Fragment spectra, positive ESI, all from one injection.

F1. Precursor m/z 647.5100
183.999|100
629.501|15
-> Ion formula probably C35H72N2O6P+. A better scan would help confirm this. tR 828 s.

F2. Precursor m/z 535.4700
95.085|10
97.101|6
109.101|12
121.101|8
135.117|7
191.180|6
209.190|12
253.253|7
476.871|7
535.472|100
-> Ion formula probably C34H63O4+. tR 821 s.
Fragment ions: m/z 535.472 C34H63O4+ (precursor); m/z 253.253 C17H33O+; m/z 209.190 C14H25O+; m/z 191.180 C14H23+; m/z 135.117 C10H15+; m/z 121.101 C9H13+; m/z 109.101 C8H13+; m/z 97.101 C7H13+; m/z 95.085 C7H11+

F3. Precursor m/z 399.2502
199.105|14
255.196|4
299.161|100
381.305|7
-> Tentatively Tri(butoxyethyl)phosphate, CCCCOCCOP(=O)(OCCOCCCC)OCCOCCCC or a related isomer (C18H39O7P, [M+H]+). tR 824 s.
Possible structures for C18H39O7P [M+H]+ (probability): Tri(butoxyethyl)phosphate, CCCCOCCOP(=O)(OCCOCCCC)OCCOCCCC, p=34%; something else, p=66%
Fragment ions: m/z 299.161 C12H28O6P+ (loss of C6H12O); m/z 255.196 C15H27O3+ (loss of C3H13O4P)

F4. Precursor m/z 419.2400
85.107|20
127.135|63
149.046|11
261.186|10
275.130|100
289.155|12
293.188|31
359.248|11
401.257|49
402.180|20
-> Ion formula probably C22H36NaO6+. Much of the strong signal is not assigned to this ion. tR 830 s.

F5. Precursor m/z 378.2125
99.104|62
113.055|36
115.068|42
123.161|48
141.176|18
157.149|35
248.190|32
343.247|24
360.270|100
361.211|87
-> Ion formula probably C17H32NO8+. A better scan would help confirm this. tR 813 s.

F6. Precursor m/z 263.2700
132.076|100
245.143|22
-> Ion formula probably C14H35N2O2+. A better scan would help confirm this. Much of the strong signal is not assigned to this ion. tR 820 s.

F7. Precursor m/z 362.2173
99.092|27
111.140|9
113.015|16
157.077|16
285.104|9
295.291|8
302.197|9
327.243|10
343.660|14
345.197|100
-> Ion formula C17H32NO7+; adduct and structure open. A better scan would help confirm this. tR 814 s.

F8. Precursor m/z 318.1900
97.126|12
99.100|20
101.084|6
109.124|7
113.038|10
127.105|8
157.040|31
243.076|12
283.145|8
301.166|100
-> C15H28NO6+; most likely C15H24O6 as [M+NH4]+. No structure assigned. A better scan would help confirm this. tR 815 s.
Possible structures for C15H24O6 [M+NH4]+ (probability): CC=COC1C(C2COC(C)(C)O2)OC2OC(C)(C)OC21, p=10%; something else, p=90%
Fragment ions: m/z 301.166 C15H25O6+ (loss of NH3); m/z 113.038 C9H5+

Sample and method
Organism: Homo sapiens
Instrument: LTQ Velos ETD
Material: blood plasma
Method: LC-MS/MS lipidomics positive mode
Clinical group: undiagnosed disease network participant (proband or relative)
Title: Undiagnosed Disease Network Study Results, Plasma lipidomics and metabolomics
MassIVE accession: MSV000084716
